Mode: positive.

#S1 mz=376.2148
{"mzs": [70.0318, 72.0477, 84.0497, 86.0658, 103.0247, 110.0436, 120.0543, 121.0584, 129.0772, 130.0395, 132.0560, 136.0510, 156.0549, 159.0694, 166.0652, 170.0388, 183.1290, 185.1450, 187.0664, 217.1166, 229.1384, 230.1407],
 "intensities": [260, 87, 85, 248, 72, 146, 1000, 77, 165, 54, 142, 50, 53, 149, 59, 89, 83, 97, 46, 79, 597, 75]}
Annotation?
Low-mass fragments fit 156.0549 C9H6N3+, 130.0395 C7H4N3+. Observed at 3.0 min.

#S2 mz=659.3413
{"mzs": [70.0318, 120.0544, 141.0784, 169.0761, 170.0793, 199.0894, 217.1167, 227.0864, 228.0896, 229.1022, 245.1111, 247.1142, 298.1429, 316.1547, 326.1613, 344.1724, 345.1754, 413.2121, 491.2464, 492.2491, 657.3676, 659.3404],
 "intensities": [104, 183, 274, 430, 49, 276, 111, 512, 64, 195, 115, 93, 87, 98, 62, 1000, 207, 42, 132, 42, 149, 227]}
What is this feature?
Ion formula probably C32H47N6O9+. This spectrum alone may not be enough to confirm it. Observed at 3.0 min.
Structure candidates for C32H46N6O9 [M+H]+, most likely first: CC(N)C(=O)N1CCCC1C(=O)NC(Cc1ccccc1)C(=O)N1CCCC1C(=O)NC(CCC(=O)O)C(=O)NC(C(=O)O)C(C)C (in silico) 15%; something else 85%

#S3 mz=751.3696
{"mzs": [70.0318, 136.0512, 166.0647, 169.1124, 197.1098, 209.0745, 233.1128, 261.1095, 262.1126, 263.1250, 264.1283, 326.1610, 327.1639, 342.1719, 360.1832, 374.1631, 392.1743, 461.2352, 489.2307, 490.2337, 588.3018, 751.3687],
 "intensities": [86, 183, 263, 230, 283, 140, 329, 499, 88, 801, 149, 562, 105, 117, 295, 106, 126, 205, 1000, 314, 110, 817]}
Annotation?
Ion formula probably C38H51N6O10+. This spectrum alone may not be enough to confirm it. Observed at 3.0 min.
Structure candidates for C38H50N6O10 [M+H]+, most likely first: CC(C)C(NC(=O)C1CCCN1C(=O)C(N)Cc1ccc(O)cc1)C(=O)NC(CCC(=O)O)C(=O)N1CCCC1C(=O)NC(Cc1ccccc1)C(=O)O 49%; something else 51%

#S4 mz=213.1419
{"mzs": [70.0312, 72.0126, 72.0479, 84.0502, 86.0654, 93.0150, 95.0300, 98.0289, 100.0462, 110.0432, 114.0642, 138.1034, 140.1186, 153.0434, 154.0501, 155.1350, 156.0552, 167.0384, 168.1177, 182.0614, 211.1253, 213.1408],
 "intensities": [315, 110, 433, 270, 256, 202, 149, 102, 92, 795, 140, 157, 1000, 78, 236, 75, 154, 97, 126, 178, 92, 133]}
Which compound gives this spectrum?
Unassigned. Observed at 3.0 min.

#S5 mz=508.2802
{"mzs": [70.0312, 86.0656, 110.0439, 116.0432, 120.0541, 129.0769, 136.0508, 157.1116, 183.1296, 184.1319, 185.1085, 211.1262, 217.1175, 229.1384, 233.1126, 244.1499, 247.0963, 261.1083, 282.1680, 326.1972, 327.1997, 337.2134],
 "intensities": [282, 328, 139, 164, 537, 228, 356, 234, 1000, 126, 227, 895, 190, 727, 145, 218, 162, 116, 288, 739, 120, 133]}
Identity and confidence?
Unknown. Observed at 3.0 min.

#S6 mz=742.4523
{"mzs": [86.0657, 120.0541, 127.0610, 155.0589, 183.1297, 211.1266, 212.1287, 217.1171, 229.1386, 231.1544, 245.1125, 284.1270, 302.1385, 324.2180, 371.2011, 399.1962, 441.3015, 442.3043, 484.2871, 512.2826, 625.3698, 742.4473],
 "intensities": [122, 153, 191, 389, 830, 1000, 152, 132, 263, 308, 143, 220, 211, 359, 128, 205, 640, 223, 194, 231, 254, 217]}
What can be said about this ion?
Ion formula probably C38H60N7O8+. This spectrum alone may not be enough to confirm it. Observed at 3.6 min.
Structure candidates for C38H59N7O8 [M+H]+, most likely first: CCC(C)C(NC(=O)C(NC(=O)C1CCCN1C(=O)C(Cc1ccccc1)NC(=O)C1CCCN1C(=O)CN)C(C)CC)C(=O)NC(C(=O)O)C(C)C 11%; CCC(C)C(NC(=O)C1CCCN1C(=O)C(Cc1ccccc1)NC(=O)C1CCCN1C(=O)CN)C(=O)NC(CC(C)C)C(=O)NC(C(=O)O)C(C)C 6%; something else 83%

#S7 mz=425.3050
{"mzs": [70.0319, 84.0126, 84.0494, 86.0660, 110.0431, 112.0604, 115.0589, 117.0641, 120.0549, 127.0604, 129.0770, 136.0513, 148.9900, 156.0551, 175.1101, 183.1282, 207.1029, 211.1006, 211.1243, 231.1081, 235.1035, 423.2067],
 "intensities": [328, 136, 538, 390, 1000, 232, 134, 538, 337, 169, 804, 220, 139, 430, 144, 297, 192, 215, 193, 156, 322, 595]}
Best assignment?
Low-mass fragments fit 156.0551 C9H6N3+, 120.0549 C6H6N3+. Observed at 3.8 min.

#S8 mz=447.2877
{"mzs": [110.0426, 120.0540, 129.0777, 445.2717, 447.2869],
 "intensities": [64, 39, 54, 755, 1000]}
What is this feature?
Ion formula probably C26H35N6O+. Observed at 3.8 min.

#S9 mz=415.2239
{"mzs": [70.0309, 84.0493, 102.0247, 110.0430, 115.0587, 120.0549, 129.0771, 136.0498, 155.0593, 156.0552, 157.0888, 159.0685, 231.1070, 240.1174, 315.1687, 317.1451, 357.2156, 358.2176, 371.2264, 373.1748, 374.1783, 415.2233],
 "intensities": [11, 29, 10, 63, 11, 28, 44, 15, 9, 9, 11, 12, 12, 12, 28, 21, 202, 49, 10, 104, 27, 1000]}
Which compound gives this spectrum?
Neutral losses: C3H6 to 373.1748. Ion formula probably C23H31N2O5+. Observed at 4.0 min.

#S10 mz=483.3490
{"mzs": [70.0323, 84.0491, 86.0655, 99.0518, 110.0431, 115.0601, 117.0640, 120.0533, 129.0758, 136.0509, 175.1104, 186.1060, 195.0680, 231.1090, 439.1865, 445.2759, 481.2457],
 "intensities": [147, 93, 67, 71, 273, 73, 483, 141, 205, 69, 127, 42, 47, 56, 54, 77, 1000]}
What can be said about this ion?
Ion formula probably C31H47O4+. This scan alone may not settle the call. Some main peaks are unassigned, so the spectrum may be mixed. Observed at 4.0 min.

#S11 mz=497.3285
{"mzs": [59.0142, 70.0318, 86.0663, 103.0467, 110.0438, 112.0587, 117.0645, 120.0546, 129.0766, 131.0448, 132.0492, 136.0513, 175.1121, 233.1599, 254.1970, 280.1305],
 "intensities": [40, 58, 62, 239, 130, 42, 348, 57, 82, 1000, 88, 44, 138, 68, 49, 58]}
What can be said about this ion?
Ion formula probably C31H45O5+. Another ion of the same compound would help confirm this. Some main peaks are unassigned, so the spectrum may be mixed. Observed at 4.0 min.

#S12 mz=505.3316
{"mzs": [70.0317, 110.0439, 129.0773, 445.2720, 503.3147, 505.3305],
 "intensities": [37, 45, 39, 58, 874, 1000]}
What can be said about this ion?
Ion formula probably C31H46NaO4+. Another ion of the same compound would help confirm this. Observed at 4.1 min.

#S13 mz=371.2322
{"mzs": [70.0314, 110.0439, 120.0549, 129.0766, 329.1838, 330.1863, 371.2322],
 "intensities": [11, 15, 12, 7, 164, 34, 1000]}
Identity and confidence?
Neutral losses: C3H6 to 329.1838. Low-mass fragments fit 120.0549 C6H6N3+. Observed at 4.1 min.

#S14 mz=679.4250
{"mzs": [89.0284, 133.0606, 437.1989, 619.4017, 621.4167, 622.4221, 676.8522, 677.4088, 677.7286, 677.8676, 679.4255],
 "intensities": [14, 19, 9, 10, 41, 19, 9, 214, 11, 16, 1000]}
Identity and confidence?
Main product ions: 621.4167 C30H62NaO11+, 619.4017 C30H60NaO11+. Ion formula probably C32H64NaO13+. Observed at 4.5 min.

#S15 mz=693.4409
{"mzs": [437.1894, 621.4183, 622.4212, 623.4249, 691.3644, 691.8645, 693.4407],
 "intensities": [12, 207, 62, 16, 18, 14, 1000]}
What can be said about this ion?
[M+Na]+ of C33H66O13; probably CCCCCCCCCCOCCOCCOCCOCCOCCOCCOCCOCCOCCOCCOCCC(=O)O or a near isomer. Observed at 4.6 min.

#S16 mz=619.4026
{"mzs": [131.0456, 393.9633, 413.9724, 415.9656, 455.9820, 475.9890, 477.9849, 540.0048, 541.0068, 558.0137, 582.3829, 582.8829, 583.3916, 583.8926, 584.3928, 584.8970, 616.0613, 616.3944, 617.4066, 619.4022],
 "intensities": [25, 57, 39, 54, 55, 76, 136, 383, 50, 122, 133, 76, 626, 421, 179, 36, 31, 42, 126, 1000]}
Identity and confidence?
Ion formula probably C39H55O6+. This spectrum alone may not be enough to confirm it. Some main peaks are unassigned, so the spectrum may be mixed. Observed at 6.1 min.

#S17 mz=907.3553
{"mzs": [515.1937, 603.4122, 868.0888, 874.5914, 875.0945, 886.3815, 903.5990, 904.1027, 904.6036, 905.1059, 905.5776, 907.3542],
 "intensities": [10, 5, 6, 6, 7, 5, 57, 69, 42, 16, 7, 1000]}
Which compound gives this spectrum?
Ion formula probably C42H60NaO20+. This scan alone may not settle the call. Observed at 6.6 min.

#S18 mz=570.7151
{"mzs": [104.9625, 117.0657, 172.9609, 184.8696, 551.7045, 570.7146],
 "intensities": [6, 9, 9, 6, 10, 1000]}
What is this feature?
Reads as inorganic or metal-containing ion. Observed at 7.2 min.

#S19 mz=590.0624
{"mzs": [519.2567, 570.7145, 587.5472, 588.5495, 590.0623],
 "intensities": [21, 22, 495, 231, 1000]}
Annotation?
Reads as inorganic or metal-containing ion. This scan alone may not settle the call. Observed at 7.3 min.

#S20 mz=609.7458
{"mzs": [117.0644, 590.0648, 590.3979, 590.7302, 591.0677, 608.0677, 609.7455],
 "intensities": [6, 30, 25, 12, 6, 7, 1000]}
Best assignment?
Reads as inorganic or metal-containing ion. This scan alone may not settle the call. Observed at 7.5 min.

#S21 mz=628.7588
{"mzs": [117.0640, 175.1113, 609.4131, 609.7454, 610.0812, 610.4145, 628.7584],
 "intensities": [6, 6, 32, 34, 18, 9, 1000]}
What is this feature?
Reads as inorganic or metal-containing ion. This scan alone may not settle the call. Observed at 7.7 min.

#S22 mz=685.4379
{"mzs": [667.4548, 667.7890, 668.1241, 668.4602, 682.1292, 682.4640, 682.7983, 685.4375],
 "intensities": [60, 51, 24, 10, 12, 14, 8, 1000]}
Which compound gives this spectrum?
Ion formula C42H63NaO4P+; adduct and structure open. Another ion of the same compound would help confirm this. Observed at 8.3 min.

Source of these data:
Sample origin: Paenibacillus
Acquired on: impact HD
Run details: medium: Nutrient Broth; time: 48 h; material: bacterial culture extract
Data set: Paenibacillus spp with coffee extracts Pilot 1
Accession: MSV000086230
